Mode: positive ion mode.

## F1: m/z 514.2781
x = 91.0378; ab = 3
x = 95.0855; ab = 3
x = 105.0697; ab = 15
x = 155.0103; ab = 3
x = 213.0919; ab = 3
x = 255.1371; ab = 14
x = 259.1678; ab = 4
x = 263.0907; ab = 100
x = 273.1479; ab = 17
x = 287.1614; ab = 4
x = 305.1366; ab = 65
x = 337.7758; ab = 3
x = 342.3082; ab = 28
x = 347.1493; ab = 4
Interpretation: Ion C29H40NO7+, likely [M+NH4]+ of C29H36O7; structure open. This scan alone may not settle the call. Estimated probability 0.81. RT 350 s.
Fragment ions: 105.0697: C8H9+; 255.1371: C17H19O2+; 263.0907: C14H15O5+; 273.1479: C17H21O3+; 305.1366: C17H21O5+; 347.1493: C19H23O6+

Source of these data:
Source: Homo sapiens
Acquired on: Q Exactive
Preparation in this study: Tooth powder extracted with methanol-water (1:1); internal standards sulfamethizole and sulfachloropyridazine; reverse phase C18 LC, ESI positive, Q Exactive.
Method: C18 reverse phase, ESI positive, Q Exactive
Extract: methanol-water (1:1)
Clinical group: no disease reported
Material: tooth powder
Data set: phase2 1000 teeth
